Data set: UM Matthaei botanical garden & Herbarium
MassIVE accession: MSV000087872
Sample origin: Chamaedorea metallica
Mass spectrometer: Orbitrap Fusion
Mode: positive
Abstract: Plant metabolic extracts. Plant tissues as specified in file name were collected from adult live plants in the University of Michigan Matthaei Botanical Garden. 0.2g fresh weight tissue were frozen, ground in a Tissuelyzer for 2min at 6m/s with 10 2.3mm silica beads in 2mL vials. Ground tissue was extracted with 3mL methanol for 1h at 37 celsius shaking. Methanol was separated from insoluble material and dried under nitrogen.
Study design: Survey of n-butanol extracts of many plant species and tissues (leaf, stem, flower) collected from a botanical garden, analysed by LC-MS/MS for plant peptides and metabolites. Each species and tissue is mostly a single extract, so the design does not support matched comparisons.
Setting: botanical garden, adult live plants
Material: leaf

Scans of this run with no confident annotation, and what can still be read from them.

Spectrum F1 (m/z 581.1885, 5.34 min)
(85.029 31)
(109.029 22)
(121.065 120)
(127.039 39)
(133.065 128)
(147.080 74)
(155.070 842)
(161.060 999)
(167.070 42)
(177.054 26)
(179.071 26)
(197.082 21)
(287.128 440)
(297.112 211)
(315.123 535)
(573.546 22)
Candidate ion formulas, none certain: C27H33O14+ 0.63. If C27H33O14+: peaks explained: 315.123 C18H19O5+, 297.112 C18H17O4+, 287.128 C17H19O4+, 161.060 C10H9O2+, 155.070 C8H11O3+, 147.080 C10H11O+, 133.065 C9H9O+, 121.065 C8H9O+. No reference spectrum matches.

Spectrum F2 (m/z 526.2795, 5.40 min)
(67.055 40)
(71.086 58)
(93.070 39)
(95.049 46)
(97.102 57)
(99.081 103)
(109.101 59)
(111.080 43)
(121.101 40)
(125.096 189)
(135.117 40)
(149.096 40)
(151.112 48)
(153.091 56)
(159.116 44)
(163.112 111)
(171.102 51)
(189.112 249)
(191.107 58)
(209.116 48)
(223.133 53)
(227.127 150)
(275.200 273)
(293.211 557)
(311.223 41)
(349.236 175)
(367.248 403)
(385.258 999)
Candidate ion formulas, none certain: C30H40NO7+ 0.74; C23H45NO10P+ 0.19. If C30H40NO7+: assigned ions: 367.248 C21H35O5+, 349.236 C21H33O4+, 311.223 C18H31O4+, 293.211 C18H29O3+, 275.200 C18H27O2+, 227.127 C12H19O4+, 223.133 C13H19O3+, 191.107 C12H15O2+, 189.112 C9H17O4+, 171.102 C9H15O3+, 163.112 C11H15O+, 159.116 C12H15+, 153.091 C9H13O2+, 151.112 C10H15O+, 135.117 C10H15+, 125.096 C8H13O+, 111.080 C7H11O+, 109.101 C8H13+, 99.081 C6H11O+, 97.102 C7H13+, 95.049 C6H7O+, 71.086 C5H11+, 67.055 C5H7+. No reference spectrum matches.

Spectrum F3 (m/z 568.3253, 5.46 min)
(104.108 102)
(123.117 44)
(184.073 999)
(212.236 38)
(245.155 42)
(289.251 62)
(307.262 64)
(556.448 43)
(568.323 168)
A weak lead: PC 18:1;O2, C26H50NO10P, [M+H]+.
Peak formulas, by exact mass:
- m/z 104.108 C5H14NO+
- m/z 123.117 C9H15+
- m/z 184.073 C5H15NO4P+
- m/z 245.155 C16H21O2+
- m/z 568.323 precursor

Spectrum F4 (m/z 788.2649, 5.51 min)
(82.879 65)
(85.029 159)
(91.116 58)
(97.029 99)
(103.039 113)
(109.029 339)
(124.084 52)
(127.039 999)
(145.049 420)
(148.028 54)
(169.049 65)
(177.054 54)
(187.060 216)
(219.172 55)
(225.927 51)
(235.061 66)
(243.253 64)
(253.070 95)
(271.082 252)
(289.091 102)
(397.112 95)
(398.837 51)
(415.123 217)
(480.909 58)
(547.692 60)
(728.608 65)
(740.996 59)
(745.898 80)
Low-mass fragments fit 109.029 C6H5O2+, 103.039 C4H7O3+, 97.029 C5H5O2+, 85.029 C4H5O2+. No formula scored well. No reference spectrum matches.

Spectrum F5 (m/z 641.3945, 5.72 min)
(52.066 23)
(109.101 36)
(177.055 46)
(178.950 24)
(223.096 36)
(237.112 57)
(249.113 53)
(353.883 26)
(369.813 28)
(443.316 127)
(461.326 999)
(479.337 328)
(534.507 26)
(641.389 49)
Ion formula probably C30H58NO13+. What was isolated is the M+1 isotope of that ion.

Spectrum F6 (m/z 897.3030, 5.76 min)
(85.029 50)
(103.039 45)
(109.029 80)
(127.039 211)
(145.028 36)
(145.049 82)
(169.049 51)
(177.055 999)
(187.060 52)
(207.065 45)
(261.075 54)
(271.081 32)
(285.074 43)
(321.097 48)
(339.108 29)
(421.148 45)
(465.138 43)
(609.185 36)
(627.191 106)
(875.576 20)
Ion formula probably C41H53O22+.
Peak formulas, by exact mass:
- m/z 85.029 C4H5O2+
- m/z 103.039 C4H7O3+
- m/z 109.029 C6H5O2+
- m/z 145.049 C6H9O4+
- m/z 169.049 C8H9O4+
- m/z 177.055 C10H9O3+
- m/z 187.060 C8H11O5+
- m/z 207.065 C11H11O4+
- m/z 261.075 C14H13O5+
- m/z 321.097 C16H17O7+
- m/z 421.148 C21H25O9+
- m/z 465.138 C22H25O11+
- m/z 627.191 C28H35O16+

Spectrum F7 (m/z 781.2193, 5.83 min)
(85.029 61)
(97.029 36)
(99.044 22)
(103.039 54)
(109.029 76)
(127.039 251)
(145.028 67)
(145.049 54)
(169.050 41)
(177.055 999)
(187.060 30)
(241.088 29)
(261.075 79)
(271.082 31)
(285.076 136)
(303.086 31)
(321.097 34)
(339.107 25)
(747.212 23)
Low-mass fragments fit 109.029 C6H5O2+, 103.039 C4H7O3+, 85.029 C4H5O2+. No formula scored well. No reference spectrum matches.

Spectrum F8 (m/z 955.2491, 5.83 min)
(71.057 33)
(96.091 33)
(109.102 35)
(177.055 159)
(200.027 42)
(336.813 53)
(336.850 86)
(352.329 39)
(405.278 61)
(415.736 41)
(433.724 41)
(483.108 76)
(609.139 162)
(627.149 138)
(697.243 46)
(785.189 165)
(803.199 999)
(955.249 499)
Ion formula probably C43H48NaO23+.
Peak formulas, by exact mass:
- m/z 177.055 C10H9O3+
- m/z 609.139 C32H26NaO11+
- m/z 785.189 C35H38NaO19+
- m/z 955.249 precursor
Possible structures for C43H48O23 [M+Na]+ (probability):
- COc1cc(-c2oc3cc(OC4OC(C)C(O)C(O)C4O)cc(O)c3c(=O)c2OC2OC(COC(=O)C=Cc3ccc(O)c(O)c3)C(O)C(O)C2OC2OC(C)C(O)C(O)C2O)ccc1O (0.14)
- COc1cc(O)c2c(=O)c(OC3OC(CO)C(O)C(O)C3OC3OCC(O)(COC(=O)C=Cc4ccc(O)c(OC)c4)C3O)c(-c3ccc(OC4OC(CO)C(O)C(O)C4O)cc3)oc2c1 (0.04)
- something else (0.82)

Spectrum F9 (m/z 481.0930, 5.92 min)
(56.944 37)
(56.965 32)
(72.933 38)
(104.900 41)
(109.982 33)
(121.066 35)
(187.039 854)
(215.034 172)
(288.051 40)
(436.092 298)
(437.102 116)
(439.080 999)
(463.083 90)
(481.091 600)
Candidate ion formulas, none certain: C20H21N2O10S+ 0.16. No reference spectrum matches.

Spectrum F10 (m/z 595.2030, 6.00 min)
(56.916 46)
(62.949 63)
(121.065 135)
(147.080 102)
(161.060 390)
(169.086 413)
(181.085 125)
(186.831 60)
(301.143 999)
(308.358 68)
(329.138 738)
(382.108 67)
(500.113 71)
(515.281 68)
Ion formula probably C28H35O14+.
Peak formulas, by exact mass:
- m/z 121.065 C8H9O+
- m/z 147.080 C10H11O+
- m/z 161.060 C10H9O2+
- m/z 169.086 C9H13O3+
- m/z 181.085 C10H13O3+
- m/z 301.143 C18H21O4+
- m/z 329.138 C19H21O5+

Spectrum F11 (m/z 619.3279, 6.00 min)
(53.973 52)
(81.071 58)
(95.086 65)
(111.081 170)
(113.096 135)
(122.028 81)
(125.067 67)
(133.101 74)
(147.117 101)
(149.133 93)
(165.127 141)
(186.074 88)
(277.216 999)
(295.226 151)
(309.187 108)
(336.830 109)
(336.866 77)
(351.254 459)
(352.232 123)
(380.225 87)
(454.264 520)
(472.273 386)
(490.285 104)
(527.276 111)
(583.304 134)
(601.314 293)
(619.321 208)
Ion formula probably C28H52NaO13+. Another ion of the same compound would help confirm this.
Peak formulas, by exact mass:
- m/z 81.071 C6H9+
- m/z 95.086 C7H11+
- m/z 111.081 C7H11O+
- m/z 113.096 C7H13O+
- m/z 133.101 C10H13+
- m/z 147.117 C11H15+
- m/z 149.133 C11H17+
- m/z 165.127 C11H17O+
- m/z 309.187 C21H25O2+
- m/z 351.254 C21H35O4+

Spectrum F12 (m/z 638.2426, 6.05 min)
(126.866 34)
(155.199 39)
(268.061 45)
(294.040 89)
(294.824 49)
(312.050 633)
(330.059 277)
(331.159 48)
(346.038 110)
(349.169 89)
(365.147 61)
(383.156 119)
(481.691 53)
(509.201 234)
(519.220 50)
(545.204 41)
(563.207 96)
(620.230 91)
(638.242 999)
Precursor loses C5H7NO3 to 509.201. Candidate ion formulas, none certain: C23H45NO17P+ 0.67. If right, neutral C23H44NO17P, [M+H]+. If C23H45NO17P+: peaks explained: 620.230 C23H43NO16P+, 519.220 C20H40O13P+, 509.201 C18H38O14P+, 383.156 C15H27O11+, 365.147 C15H25O10+, 346.038 C5H17NO14P+, 331.159 C12H27O10+, 330.059 C9H17NO10P+, 268.061 C15H10NO4+. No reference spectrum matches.

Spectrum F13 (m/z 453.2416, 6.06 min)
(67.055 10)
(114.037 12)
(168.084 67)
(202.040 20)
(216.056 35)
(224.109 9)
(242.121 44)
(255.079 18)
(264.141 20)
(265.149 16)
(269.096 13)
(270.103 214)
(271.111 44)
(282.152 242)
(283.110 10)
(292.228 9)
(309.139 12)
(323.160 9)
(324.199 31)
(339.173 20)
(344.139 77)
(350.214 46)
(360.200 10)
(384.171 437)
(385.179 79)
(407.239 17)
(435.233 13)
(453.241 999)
Precursor loses C5H8 to 385.179. Candidate ion formulas, none certain: C23H37N2O5S+ 0.58. If right, neutral C23H36N2O5S, [M+H]+. If C23H37N2O5S+: peaks explained: 385.179 C18H29N2O5S+, 350.214 C20H32NO2S+, 339.173 C17H27N2O3S+, 324.199 C18H30NO2S+, 282.152 C15H24NO2S+, 271.111 C12H19N2O3S+, 264.141 C15H22NOS+, 255.079 C11H15N2O3S+, 242.121 C12H20NO2S+, 168.084 C9H14NS+. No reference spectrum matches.

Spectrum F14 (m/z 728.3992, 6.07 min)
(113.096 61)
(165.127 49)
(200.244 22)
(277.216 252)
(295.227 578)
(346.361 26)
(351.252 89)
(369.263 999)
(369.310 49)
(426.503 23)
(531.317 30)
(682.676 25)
Low-mass fragments fit 113.096 C7H13O+. Candidate ion formulas, none certain: C40H58NO11+ 0.22. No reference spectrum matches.

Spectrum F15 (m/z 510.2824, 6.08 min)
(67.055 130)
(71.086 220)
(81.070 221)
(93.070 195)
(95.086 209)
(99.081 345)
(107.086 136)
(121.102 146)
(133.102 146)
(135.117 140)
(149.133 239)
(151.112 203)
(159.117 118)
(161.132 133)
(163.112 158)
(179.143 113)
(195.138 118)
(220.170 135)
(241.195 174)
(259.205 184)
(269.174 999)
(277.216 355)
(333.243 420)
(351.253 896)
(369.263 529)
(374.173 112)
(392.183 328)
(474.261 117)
Ion formula probably C23H45NO9P+.
Peak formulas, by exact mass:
- m/z 67.055 C5H7+
- m/z 71.086 C5H11+
- m/z 81.070 C6H9+
- m/z 93.070 C7H9+
- m/z 95.086 C7H11+
- m/z 99.081 C6H11O+
- m/z 107.086 C8H11+
- m/z 121.102 C9H13+
- m/z 133.102 C10H13+
- m/z 135.117 C10H15+
- m/z 149.133 C11H17+
- m/z 151.112 C10H15O+
- m/z 159.117 C12H15+
- m/z 161.132 C12H17+
- m/z 163.112 C11H15O+
- m/z 179.143 C12H19O+
- m/z 195.138 C12H19O2+
- m/z 220.170 C14H22NO+
- m/z 241.195 C18H25+
- m/z 259.205 C18H27O+
- m/z 269.174 C15H25O4+
- m/z 277.216 C18H29O2+
- m/z 333.243 C21H33O3+
- m/z 351.253 C21H35O4+
- m/z 369.263 C21H37O5+
- m/z 392.183 C17H31NO7P+
- m/z 474.261 C23H41NO7P+ (loss of 2 H2O)
